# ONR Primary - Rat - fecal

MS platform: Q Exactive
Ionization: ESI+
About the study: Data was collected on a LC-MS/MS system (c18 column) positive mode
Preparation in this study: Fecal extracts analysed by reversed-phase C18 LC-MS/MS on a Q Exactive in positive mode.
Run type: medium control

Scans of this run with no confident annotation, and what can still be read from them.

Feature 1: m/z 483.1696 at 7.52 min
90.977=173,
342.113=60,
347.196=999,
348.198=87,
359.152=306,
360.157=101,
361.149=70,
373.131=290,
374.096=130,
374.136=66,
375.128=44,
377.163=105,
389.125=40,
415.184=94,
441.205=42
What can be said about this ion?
Ranked ion formulas (unconfirmed): C22H32N2O6PS+ 0.10.

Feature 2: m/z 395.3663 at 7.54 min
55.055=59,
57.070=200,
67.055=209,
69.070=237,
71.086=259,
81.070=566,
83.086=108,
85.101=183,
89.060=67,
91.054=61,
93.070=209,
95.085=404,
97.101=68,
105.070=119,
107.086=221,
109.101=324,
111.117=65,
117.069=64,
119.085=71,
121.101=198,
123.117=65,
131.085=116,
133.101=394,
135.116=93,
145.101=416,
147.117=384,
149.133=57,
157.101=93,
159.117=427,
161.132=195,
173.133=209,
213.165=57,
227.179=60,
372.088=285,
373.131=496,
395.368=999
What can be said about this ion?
Best ion formula, uncertain: C29H47+.
Ranked candidates: Ikshusterol, CCC(CCC(C)C1CCC2C3C(O)C=C4CC(O)CCC4(C)C3CCC12C)C(C)C as [M+H-2H2O]+, p=9%; CCC(C=CC(C)C1CCC2C3C=CC4=CCCCC4(C)C3CCC12C)C(C)C as [M+H]+, p=8%; CCC(C=CC(C)C1CCC2C3CC=C4C=CCCC4(C)C3CCC12C)C(C)C as [M+H]+, p=5%; something else, p=78%
Peak assignments: m/z 55.055 C4H7+; m/z 57.070 C4H9+; m/z 67.055 C5H7+; m/z 69.070 C5H9+; m/z 71.086 C5H11+; m/z 81.070 C6H9+; m/z 83.086 C6H11+; m/z 85.101 C6H13+; m/z 91.054 C7H7+; m/z 93.070 C7H9+; m/z 95.085 C7H11+; m/z 97.101 C7H13+; m/z 105.070 C8H9+; m/z 107.086 C8H11+; m/z 109.101 C8H13+; m/z 111.117 C8H15+; m/z 117.069 C9H9+; m/z 119.085 C9H11+; m/z 121.101 C9H13+; m/z 123.117 C9H15+; m/z 131.085 C10H11+; m/z 133.101 C10H13+; m/z 135.116 C10H15+; m/z 145.101 C11H13+; m/z 147.117 C11H15+; m/z 149.133 C11H17+; m/z 157.101 C12H13+; m/z 159.117 C12H15+; m/z 161.132 C12H17+; m/z 173.133 C13H17+; m/z 227.179 C17H23+ loss of C12H24; m/z 395.368 C29H47+ (precursor)

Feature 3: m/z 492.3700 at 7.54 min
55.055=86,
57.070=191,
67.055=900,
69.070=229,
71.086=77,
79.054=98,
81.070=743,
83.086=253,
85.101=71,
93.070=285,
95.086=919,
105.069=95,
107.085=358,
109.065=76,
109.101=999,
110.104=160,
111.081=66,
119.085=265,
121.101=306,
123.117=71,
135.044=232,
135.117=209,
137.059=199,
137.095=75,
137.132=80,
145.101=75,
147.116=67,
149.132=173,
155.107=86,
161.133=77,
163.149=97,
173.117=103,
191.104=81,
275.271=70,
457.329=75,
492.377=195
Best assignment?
Low-mass fragments fit 173.117 C9H17O3+, 163.149 C12H19+, 155.107 C9H15O2+, 149.132 C11H17+, 147.116 C11H15+, 145.101 C11H13+, 137.132 C10H17+, 135.117 C10H15+, 123.117 C9H15+, 121.101 C9H13+, 119.085 C9H11+, 111.081 C7H11O+, 109.101 C8H13+, 109.065 C7H9O+, 107.085 C8H11+, 105.069 C8H9+, 95.086 C7H11+, 93.070 C7H9+, 85.101 C6H13+, 83.086 C6H11+, 81.070 C6H9+, 79.054 C6H7+, 71.086 C5H11+, 69.070 C5H9+, 67.055 C5H7+, 57.070 C4H9+, 55.055 C4H7+. Ranked ion formulas (unconfirmed): C26H54NO5S+ 0.30.

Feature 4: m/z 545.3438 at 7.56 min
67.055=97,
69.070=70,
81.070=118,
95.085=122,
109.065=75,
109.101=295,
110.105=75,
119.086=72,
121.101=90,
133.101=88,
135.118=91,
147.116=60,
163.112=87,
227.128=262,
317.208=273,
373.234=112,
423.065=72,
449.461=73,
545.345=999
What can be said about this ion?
Ranked ion formulas (unconfirmed): C30H50NaO7+ 0.52. Top candidate: [M+Na]+ of C30H50O7. Assuming C30H50NaO7+: peaks explained: 373.234 C21H34NaO4+, 317.208 C18H30NaO3+, 227.128 C12H19O4+, 163.112 C11H15O+, 147.116 C11H15+, 135.118 C10H15+, 133.101 C10H13+, 121.101 C9H13+, 119.086 C9H11+, 109.101 C8H13+, 109.065 C7H9O+, 95.085 C7H11+, 81.070 C6H9+, 69.070 C5H9+, 67.055 C5H7+.

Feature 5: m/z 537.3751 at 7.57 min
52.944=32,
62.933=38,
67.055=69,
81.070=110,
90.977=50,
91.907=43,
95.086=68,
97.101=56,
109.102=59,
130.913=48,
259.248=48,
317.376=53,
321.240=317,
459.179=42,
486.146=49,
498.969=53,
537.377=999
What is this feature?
Low-mass fragments fit 97.101 C7H13+, 95.086 C7H11+, 81.070 C6H9+, 67.055 C5H7+.

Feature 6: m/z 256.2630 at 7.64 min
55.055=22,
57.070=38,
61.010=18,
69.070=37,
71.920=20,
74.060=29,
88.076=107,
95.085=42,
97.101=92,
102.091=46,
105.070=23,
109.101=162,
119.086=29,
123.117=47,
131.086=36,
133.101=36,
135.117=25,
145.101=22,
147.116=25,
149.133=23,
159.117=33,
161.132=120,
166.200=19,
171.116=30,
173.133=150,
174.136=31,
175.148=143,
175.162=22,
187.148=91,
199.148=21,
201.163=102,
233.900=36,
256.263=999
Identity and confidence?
Tentatively Palmitamide, CCCCCCCCCCCCCCCC(N)=O or a related isomer (C16H33NO, [M+H]+).

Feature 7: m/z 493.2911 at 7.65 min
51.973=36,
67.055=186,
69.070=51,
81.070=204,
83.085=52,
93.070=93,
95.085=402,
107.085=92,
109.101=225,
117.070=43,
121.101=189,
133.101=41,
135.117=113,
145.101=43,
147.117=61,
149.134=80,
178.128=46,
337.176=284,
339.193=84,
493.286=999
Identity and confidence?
Low-mass fragments fit 147.117 C11H15+, 145.101 C11H13+, 135.117 C10H15+, 133.101 C10H13+, 121.101 C9H13+, 117.070 C9H9+, 109.101 C8H13+, 107.085 C8H11+, 95.085 C7H11+, 93.070 C7H9+, 83.085 C6H11+, 81.070 C6H9+, 69.070 C5H9+, 67.055 C5H7+.

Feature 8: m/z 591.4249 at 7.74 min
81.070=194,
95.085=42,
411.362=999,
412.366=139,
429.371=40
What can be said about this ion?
Tentatively CCC(CCC(C)C1CCC2C3C(=O)C=C4CC(OC5OC(CO)C(O)C(O)C5O)CCC4(C)C3CCC12C)C(C)C or a related isomer (C35H58O7, [M+H]+).
Ranked candidates for C35H58O7 [M+H]+: CCC(CCC(C)C1CCC2C3C(=O)C=C4CC(OC5OC(CO)C(O)C(O)C5O)CCC4(C)C3CCC12C)C(C)C, p=67%; something else, p=33%
Peak assignments: m/z 81.070 C6H9+; m/z 95.085 C7H11+; m/z 411.362 C29H47O+ loss of C6H12O6

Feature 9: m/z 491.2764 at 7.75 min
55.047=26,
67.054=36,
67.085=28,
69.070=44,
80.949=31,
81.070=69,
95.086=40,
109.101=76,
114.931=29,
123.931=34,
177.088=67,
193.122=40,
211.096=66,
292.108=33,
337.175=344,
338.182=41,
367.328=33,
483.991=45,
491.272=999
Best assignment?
Low-mass fragments fit 109.101 C8H13+, 95.086 C7H11+, 81.070 C6H9+, 69.070 C5H9+, 67.054 C5H7+.

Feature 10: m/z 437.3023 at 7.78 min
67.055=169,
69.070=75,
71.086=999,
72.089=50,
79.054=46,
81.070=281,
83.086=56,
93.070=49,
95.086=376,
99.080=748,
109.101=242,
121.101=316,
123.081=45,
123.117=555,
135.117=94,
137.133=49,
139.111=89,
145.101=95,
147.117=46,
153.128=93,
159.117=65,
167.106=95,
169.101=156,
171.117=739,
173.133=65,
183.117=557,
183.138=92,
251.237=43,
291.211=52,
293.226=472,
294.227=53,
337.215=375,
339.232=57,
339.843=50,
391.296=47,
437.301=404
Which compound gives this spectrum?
Best ion formula, uncertain: C27H42NaO3+. This ion alone may not settle the call.
Peak assignments: m/z 67.055 C5H7+; m/z 69.070 C5H9+; m/z 71.086 C5H11+; m/z 79.054 C6H7+; m/z 81.070 C6H9+; m/z 83.086 C6H11+; m/z 93.070 C7H9+; m/z 95.086 C7H11+; m/z 99.080 C6H11O+; m/z 109.101 C8H13+; m/z 121.101 C9H13+; m/z 123.081 C8H11O+; m/z 123.117 C9H15+; m/z 135.117 C10H15+; m/z 137.133 C10H17+; m/z 139.111 C9H15O+; m/z 145.101 C11H13+; m/z 147.117 C11H15+; m/z 153.128 C10H17O+; m/z 159.117 C12H15+; m/z 167.106 C10H15O2+; m/z 169.101 C13H13+; m/z 171.117 C13H15+; m/z 173.133 C13H17+; m/z 183.117 C14H15+; m/z 183.138 C11H19O2+; m/z 251.237 C17H31O+ loss of C10H11NaO2; m/z 293.226 C22H29+ loss of C5H13NaO3; m/z 339.232 C23H31O2+ loss of C4H11NaO; m/z 391.296 C26H40NaO+ loss of CH2O2; m/z 437.301 C27H42NaO3+ (precursor)

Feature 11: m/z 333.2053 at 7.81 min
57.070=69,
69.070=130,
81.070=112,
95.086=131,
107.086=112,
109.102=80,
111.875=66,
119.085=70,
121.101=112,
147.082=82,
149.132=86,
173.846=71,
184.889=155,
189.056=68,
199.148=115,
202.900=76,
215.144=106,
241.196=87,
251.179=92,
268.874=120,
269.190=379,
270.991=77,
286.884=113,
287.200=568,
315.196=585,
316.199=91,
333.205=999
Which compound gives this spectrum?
Tentatively Gibberellin A12, C=C1CC23CC1CCC2C1(C)CCCC(C)(C(=O)O)C1C3C(=O)O (C20H28O4, [M+H]+).
Ranked candidates for C20H28O4 [M+H]+: Gibberellin A12, C=C1CC23CC1CCC2C1(C)CCCC(C)(C(=O)O)C1C3C(=O)O, p=55%; gibberellin A14 aldehyde, C=C1CC23CC1CCC2C1(C)CCC(O)C(C)(C(=O)O)C1C3C=O, p=9%; C=C1C(=O)C23CCC4C(C)(C(=O)O)CCCC4(C)C2CCC1(O)C3, p=7%; CC12CCC3C4(C)CCCC5(C)C(=O)OC(C54)C(O)C3(CC1=O)C2, p=3%; something else, p=26%
Peak assignments: m/z 57.070 C4H9+; m/z 69.070 C5H9+; m/z 81.070 C6H9+; m/z 95.086 C7H11+; m/z 107.086 C8H11+; m/z 109.102 C8H13+; m/z 119.085 C9H11+; m/z 121.101 C9H13+; m/z 149.132 C11H17+ loss of C9H12O4; m/z 199.148 C15H19+ loss of C5H10O4; m/z 251.179 C19H23+ loss of CH6O4; m/z 269.190 C19H25O+ loss of CH2O2 + H2O; m/z 287.200 C19H27O2+ loss of CH2O2; m/z 315.196 C20H27O3+ loss of H2O; m/z 333.205 C20H29O4+ (precursor)

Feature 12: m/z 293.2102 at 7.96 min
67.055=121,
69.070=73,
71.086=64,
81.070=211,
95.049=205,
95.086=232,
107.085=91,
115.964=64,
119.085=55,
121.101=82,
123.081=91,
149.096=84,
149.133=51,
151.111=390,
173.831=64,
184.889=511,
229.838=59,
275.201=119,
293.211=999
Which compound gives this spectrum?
The ion is C18H29O3+.
Peak assignments: m/z 67.055 C5H7+; m/z 69.070 C5H9+; m/z 71.086 C5H11+; m/z 81.070 C6H9+; m/z 95.049 C6H7O+ loss of C12H22O2; m/z 95.086 C7H11+ loss of C11H18O3; m/z 107.085 C8H11+ loss of C10H18O3; m/z 119.085 C9H11+ loss of C9H18O3; m/z 121.101 C9H13+ loss of C9H16O3; m/z 123.081 C8H11O+ loss of C10H18O2; m/z 149.096 C10H13O+ loss of C8H16O2; m/z 151.111 C10H15O+ loss of C8H14O2; m/z 275.201 C18H27O2+ loss of H2O; m/z 293.211 C18H29O3+ (precursor)

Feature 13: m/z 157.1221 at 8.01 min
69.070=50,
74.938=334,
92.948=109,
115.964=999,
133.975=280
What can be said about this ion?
Best ion formula, uncertain: C9H17O2+. The call may need more than this one scan. Some main peaks are unassigned, so the spectrum may be mixed.

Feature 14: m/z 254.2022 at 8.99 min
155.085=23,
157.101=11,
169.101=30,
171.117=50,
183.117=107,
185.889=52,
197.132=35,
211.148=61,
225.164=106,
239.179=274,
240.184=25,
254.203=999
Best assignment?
Not annotated.

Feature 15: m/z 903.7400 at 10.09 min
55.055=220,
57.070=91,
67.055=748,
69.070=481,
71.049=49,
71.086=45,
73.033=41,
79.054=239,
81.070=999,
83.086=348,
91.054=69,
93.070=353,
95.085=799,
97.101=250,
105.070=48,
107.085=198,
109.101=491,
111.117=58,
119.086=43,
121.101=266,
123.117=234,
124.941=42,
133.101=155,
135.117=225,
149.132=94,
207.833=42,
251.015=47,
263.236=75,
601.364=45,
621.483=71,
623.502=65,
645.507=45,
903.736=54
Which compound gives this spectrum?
C57H100NaO6+; most likely C57H100O6 as [M+Na]+. No structure assigned.
Peak assignments: m/z 55.055 C4H7+; m/z 57.070 C4H9+; m/z 67.055 C5H7+; m/z 69.070 C5H9+; m/z 71.049 C4H7O+; m/z 71.086 C5H11+; m/z 79.054 C6H7+; m/z 81.070 C6H9+; m/z 83.086 C6H11+; m/z 91.054 C7H7+; m/z 93.070 C7H9+; m/z 95.085 C7H11+; m/z 97.101 C7H13+; m/z 105.070 C8H9+; m/z 107.085 C8H11+; m/z 109.101 C8H13+; m/z 111.117 C8H15+; m/z 119.086 C9H11+; m/z 121.101 C9H13+; m/z 123.117 C9H15+; m/z 133.101 C10H13+; m/z 135.117 C10H15+; m/z 149.132 C11H17+; m/z 263.236 C18H31O+; m/z 621.483 C39H66NaO4+; m/z 903.736 C57H100NaO6+ (precursor)
